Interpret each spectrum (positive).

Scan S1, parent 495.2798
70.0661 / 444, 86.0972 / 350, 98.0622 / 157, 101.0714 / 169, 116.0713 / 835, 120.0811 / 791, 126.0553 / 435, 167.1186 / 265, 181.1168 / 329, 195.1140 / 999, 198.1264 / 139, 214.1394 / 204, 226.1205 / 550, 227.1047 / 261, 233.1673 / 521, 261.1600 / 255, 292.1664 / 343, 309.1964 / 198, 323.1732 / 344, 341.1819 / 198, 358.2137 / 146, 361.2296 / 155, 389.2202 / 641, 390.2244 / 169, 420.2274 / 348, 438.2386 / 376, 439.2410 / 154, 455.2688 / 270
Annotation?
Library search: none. No formula scored well. Fragments with one fitting formula: 167.1186 C9H15N2O+, 126.0553 C6H8NO2+, 120.0811 C8H10N+, 116.0713 C5H10NO2+, 101.0714 C4H9N2O+, 86.0972 C5H12N+. Often a marker: 120.0811 (phenylalanine immonium), 86.0972 (leucine or isoleucine immonium); isomers are possible. RT = 3.5 min

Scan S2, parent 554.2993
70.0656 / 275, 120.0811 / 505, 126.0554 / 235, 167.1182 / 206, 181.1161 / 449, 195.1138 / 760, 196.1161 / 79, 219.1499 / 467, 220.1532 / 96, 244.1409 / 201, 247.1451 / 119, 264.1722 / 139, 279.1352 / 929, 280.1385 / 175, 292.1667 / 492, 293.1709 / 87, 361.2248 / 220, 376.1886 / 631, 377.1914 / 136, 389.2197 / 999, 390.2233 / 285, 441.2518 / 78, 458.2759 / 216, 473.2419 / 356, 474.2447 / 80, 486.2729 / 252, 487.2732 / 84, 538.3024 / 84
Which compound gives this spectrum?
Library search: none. No formula scored well. Fragments with one fitting formula: 167.1182 C9H15N2O+, 126.0554 C6H8NO2+, 120.0811 C8H10N+, 70.0656 C4H8N+. Often a marker: 120.0811 (phenylalanine immonium), 70.0656 (proline immonium); isomers are possible. RT = 3.7 min

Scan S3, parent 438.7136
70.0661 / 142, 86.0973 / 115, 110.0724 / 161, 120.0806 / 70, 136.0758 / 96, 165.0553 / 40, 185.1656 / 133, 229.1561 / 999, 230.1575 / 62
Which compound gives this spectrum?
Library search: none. No formula scored well. Fragments with one fitting formula: 136.0758 C8H10NO+, 120.0806 C8H10N+, 86.0973 C5H12N+. RT = 3.6 min

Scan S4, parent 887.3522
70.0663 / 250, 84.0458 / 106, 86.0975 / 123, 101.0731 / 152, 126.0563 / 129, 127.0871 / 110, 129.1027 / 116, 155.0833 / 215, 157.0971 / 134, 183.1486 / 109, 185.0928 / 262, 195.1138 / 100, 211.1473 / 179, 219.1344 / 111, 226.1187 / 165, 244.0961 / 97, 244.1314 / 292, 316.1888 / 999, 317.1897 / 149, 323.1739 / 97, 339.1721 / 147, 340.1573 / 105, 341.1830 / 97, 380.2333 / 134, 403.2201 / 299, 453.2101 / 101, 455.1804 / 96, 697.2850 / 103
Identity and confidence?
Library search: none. No formula scored well. Fragments with one fitting formula: 127.0871 C6H11N2O+. RT = 3.5 min

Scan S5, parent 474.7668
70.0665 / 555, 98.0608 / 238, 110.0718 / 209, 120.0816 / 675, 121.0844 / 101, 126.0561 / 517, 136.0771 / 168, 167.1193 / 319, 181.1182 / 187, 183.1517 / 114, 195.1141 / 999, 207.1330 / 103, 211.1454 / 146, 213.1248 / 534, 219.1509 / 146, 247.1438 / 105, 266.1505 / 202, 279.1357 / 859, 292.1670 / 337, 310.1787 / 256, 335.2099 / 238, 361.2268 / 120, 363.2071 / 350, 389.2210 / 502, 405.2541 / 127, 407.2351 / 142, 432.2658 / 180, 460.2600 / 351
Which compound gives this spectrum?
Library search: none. No formula scored well. Fragments with one fitting formula: 120.0816 C8H10N+, 98.0608 C5H8NO+. Often a marker: 120.0816 (phenylalanine immonium); isomers are possible. RT = 3.5 min

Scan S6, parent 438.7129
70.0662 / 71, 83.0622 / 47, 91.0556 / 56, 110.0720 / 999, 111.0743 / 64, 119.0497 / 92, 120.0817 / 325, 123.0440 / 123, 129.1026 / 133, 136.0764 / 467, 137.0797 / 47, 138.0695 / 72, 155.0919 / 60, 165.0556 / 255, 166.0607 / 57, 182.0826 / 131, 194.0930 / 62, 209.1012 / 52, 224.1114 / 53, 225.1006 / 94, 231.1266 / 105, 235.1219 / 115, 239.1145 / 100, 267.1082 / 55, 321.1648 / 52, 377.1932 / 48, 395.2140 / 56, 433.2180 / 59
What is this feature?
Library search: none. No formula scored well. Fragments with one fitting formula: 155.0919 C6H11N4O+, 136.0764 C8H10NO+, 120.0817 C8H10N+. Often a marker: 136.0764 (tyrosine immonium), 120.0817 (phenylalanine immonium); isomers are possible. RT = 3.7 min

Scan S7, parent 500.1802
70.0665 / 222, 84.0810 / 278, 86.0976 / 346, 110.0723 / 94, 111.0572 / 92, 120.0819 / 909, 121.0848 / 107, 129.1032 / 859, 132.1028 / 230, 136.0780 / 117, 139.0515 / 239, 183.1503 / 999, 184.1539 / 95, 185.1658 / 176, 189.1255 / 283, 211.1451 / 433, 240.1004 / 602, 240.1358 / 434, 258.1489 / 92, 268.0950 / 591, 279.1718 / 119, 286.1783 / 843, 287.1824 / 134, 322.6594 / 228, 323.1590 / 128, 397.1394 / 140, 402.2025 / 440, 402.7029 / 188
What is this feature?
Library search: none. No formula scored well. Neutral losses: H3PO4 to 402.2025. Fragments with one fitting formula: 132.1028 C6H14NO2+, 84.0810 C5H10N+. Often a marker: 84.0810 (lysine or pipecolate immonium); isomers are possible. RT = 3.4 min

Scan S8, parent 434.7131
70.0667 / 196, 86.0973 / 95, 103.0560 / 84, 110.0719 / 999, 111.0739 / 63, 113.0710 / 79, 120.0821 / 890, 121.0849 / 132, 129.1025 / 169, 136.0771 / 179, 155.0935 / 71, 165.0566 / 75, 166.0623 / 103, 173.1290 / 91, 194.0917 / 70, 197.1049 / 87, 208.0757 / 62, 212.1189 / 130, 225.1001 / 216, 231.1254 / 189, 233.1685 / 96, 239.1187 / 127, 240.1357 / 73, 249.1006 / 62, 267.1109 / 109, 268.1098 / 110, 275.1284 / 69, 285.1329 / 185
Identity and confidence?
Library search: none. No formula scored well. Fragments with one fitting formula: 113.0710 C5H9N2O+, 86.0973 C5H12N+. RT = 3.6 min

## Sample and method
Species: Homo sapiens
Mass spectrometer: maXis
Study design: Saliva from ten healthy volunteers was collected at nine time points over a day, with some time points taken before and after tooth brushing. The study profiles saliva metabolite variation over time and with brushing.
Time: time point 3
Extract: methanol
Material: saliva
Study: SEED - Saliva Metabolomics
Accession: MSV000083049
